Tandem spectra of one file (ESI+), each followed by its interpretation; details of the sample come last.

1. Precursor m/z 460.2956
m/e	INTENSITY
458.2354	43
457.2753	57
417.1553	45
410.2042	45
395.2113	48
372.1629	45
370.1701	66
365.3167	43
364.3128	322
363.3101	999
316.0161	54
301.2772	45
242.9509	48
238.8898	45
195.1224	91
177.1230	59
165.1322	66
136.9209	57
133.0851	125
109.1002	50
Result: Peaks explained: 363.3101 C20H43O5+, 195.1224 C8H19O5+, 133.0851 C6H13O3+, 109.1002 C8H13+. Tentatively CCCCCCCCCCCCOCCOCCOCCOCCOS(=O)(=O)O or a related isomer (C20H42O8S, [M+NH4]+). Class: Organic sulfuric acids and derivatives. Confidence 0.61. Retention time: 378 s.
Ranked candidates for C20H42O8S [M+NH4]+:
CCCCCCCCCCCCOCCOCCOCCOCCOS(=O)(=O)O: 0.61
none of these: 0.39

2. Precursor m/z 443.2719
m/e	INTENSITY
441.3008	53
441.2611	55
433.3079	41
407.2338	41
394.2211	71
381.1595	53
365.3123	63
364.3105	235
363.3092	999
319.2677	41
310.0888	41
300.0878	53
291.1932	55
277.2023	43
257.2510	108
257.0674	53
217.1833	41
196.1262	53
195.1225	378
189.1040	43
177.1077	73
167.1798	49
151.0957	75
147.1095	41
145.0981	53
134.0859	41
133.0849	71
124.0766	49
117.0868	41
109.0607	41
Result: Fragments: 363.3092 C20H43O5+, 291.1932 C18H27O3+, 257.0674 C8H17O7S+, 195.1225 C8H19O5+, 151.0957 C6H15O4+, 133.0849 C6H13O3+. Tentatively CCCCCCCCCCCCOCCOCCOCCOCCOS(=O)(=O)O or a related isomer (C20H42O8S, [M+H]+). Confidence 0.54. Retention time: 379 s.
Ranked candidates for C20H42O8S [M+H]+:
CCCCCCCCCCCCOCCOCCOCCOCCOS(=O)(=O)O: 0.54
none of these: 0.46

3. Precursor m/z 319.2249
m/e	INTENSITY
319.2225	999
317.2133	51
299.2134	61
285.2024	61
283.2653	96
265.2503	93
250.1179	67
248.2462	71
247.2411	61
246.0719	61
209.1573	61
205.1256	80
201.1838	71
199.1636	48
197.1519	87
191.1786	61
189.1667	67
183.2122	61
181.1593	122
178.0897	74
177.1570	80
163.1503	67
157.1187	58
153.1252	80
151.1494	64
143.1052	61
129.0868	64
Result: The ion is C18H32NaO3+. This ion alone may not settle the call. Retention time: 384 s.

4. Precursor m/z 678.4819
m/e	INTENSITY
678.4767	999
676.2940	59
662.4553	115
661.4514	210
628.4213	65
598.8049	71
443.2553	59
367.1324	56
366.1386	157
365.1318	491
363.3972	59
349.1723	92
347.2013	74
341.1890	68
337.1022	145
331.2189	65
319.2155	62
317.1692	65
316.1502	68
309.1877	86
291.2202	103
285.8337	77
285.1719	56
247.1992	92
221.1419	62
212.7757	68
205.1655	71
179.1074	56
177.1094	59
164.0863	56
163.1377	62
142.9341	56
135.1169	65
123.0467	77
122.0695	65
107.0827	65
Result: Losses from the precursor: NH3 to 661.4514. Best ion formula, uncertain: C35H68NO11+. A better scan would help confirm this. Retention time: 385 s.

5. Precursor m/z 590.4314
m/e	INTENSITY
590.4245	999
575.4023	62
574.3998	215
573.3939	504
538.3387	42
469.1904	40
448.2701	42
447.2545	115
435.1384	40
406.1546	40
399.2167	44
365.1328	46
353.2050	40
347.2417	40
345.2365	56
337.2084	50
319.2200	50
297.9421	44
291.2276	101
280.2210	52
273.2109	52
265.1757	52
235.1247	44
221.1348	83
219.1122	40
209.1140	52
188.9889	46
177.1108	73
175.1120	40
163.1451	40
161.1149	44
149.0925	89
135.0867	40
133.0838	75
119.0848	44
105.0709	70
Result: Ion C31H60NO9+, likely [M+NH4]+ of C31H56O9; structure open. A better scan would help confirm this. Confidence 0.87. Retention time: 386 s.
Ranked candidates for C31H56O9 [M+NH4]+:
CCCCCCCCCc1ccc(OCCOCCOCCOCCOCCOCCOCCOCCO)cc1: 0.42
CCCCCCC(C)(C)c1ccc(OCCOCCOCCOCCOCCOCCOCCOCCO)cc1: 0.03
none of these: 0.55

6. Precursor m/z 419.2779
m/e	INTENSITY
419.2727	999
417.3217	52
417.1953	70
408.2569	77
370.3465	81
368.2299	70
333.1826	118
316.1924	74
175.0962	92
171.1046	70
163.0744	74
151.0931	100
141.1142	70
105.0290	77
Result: Best ion formula, uncertain: C23H40NaO5+. This ion alone may not settle the call. Retention time: 386 s.

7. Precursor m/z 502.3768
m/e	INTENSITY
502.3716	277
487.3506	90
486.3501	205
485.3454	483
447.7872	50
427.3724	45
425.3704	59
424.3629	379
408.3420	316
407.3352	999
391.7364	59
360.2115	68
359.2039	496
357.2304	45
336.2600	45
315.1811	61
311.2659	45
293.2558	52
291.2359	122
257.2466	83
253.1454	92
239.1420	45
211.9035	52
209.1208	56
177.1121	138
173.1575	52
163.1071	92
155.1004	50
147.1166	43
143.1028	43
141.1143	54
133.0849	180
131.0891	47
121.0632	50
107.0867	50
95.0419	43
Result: Losses from the precursor: NH3 to 485.3454. Best ion formula, uncertain: C27H52NO7+. A better scan would help confirm this. Confidence 0.83. Retention time: 387 s.

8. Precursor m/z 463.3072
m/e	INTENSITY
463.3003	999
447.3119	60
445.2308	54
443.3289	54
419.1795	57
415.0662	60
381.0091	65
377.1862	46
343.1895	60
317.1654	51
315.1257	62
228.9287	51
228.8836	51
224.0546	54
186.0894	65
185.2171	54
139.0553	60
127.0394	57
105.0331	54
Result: The ion is C25H44NaO6+. This ion alone may not settle the call. Retention time: 387 s.

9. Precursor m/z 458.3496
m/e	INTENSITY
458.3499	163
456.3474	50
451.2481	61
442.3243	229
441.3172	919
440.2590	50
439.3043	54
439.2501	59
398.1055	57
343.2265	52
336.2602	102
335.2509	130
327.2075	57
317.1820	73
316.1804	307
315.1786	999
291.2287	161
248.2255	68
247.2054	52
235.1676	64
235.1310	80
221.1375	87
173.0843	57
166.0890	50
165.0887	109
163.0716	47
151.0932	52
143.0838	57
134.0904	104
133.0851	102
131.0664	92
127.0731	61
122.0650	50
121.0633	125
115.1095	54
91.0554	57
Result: Fragment formulas: 441.3172 C25H45O6+, 315.1786 C16H27O6+, 121.0633 C8H9O+. Tentatively CCCCCCC(C)(C)c1ccc(OCCOCCOCCOCCOCCO)cc1 or a related isomer (C25H44O6, [M+NH4]+). Confidence 0.50. Retention time: 388 s.
Ranked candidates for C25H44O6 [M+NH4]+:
CCCCCCC(C)(C)c1ccc(OCCOCCOCCOCCOCCO)cc1: 0.42
CCCCCCCCCc1ccc(OCCOCCOCCOCCOCCO)cc1: 0.06
CCCCCC(C)(CC)c1ccc(OCCOCCOCCOCCOCCO)cc1: 0.04
none of these: 0.48

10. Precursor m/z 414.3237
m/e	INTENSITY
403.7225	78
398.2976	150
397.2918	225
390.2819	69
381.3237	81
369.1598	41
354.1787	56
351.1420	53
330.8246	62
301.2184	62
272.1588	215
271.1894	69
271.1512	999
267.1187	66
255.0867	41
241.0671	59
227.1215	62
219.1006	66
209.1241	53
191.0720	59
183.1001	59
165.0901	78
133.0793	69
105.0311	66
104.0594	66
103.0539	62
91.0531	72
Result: Ion C23H44NO5+, likely [M+NH4]+ of C23H40O5; structure open. A better scan would help confirm this. Confidence 0.84. Retention time: 388 s.
Ranked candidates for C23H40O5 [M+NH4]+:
CCCCCCC(C)(C)c1ccc(OCCOCCOCCOCCO)cc1: 0.39
nonoxynol 4, CCCCCCCCCc1ccc(OCCOCCOCCOCCO)cc1: 0.09
none of these: 0.52

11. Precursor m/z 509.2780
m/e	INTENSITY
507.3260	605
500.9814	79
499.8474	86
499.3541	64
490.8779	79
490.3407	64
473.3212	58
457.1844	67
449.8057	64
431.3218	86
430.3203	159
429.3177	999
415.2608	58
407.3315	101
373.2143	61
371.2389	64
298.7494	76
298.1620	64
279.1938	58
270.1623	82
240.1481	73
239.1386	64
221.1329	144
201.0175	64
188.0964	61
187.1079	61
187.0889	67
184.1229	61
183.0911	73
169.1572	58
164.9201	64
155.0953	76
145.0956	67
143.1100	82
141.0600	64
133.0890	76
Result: Tentatively C12-alkyl-5-ethoxy-sulfate, CCCCCCCCCCCCOCCOCCOCCOCCOCCOS(=O)(=O)O or a related isomer (C22H46O9S, [M+Na]+). A better scan would help confirm this. Confidence 0.56. Retention time: 389 s.
Ranked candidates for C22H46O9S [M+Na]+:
C12-alkyl-5-ethoxy-sulfate, CCCCCCCCCCCCOCCOCCOCCOCCOCCOS(=O)(=O)O: 0.56
none of these: 0.44

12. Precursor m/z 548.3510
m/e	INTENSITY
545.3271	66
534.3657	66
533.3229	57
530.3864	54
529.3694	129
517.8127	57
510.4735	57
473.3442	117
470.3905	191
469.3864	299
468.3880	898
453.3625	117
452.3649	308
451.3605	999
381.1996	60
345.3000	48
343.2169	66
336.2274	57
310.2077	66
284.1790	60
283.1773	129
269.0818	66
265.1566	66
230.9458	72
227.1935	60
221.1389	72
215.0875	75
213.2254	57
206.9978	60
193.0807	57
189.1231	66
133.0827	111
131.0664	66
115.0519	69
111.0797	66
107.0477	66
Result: Best ion formula, uncertain: C24H54NO10S+. A better scan would help confirm this. Retention time: 391 s.

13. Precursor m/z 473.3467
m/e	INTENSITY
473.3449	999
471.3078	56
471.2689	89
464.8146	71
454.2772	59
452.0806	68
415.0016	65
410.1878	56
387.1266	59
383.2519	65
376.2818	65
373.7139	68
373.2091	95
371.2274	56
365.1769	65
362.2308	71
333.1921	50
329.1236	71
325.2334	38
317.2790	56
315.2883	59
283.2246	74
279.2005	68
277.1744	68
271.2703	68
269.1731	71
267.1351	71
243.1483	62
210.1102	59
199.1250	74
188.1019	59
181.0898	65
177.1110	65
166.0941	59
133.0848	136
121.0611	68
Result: Best ion formula, uncertain: C26H49O7+. A better scan would help confirm this. Retention time: 391 s.

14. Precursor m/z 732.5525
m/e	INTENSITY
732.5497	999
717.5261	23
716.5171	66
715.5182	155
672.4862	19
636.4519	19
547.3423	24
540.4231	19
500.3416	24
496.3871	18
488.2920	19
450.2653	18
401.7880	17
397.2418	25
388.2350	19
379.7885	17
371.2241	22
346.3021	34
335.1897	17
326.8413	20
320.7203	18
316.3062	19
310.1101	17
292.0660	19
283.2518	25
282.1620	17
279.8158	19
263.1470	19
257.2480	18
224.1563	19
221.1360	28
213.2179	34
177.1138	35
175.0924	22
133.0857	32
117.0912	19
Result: Losses from the precursor: NH3 to 715.5182. Best ion formula, uncertain: C36H78NO13+. A better scan would help confirm this. Confidence 0.71. Retention time: 394 s.

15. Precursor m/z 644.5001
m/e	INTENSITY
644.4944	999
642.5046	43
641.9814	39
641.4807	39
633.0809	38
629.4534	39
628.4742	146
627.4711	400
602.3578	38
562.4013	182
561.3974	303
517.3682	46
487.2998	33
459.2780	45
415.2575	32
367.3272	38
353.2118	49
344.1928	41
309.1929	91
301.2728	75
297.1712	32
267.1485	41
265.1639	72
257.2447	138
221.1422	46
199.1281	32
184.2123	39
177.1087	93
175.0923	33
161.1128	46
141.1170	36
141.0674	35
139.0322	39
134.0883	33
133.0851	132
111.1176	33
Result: Losses from the precursor: NH3 to 627.4711. Best ion formula, uncertain: C32H70NO11+. A better scan would help confirm this. Confidence 0.64. Retention time: 395 s.

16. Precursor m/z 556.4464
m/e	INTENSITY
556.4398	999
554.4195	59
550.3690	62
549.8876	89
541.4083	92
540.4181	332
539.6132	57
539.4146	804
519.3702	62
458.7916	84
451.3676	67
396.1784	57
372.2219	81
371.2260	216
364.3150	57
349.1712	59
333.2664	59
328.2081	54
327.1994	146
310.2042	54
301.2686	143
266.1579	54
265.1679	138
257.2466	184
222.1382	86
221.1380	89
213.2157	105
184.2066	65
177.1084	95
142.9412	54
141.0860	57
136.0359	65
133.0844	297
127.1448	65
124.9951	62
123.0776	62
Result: Losses from the precursor: NH3 to 539.4146. Best ion formula, uncertain: C28H62NO9+. A better scan would help confirm this. Confidence 0.66. Retention time: 396 s.
Ranked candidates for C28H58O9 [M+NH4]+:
Octaethylene glycol monododecyl ether, CCCCCCCCCCCCOCCOCCOCCOCCOCCOCCOCCOCCO: 0.29
none of these: 0.71

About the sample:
Source: Homo sapiens
MS platform: maXis
Study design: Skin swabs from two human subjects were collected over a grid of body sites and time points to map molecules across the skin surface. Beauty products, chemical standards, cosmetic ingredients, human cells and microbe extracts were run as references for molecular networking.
Material: skin swab
Dataset: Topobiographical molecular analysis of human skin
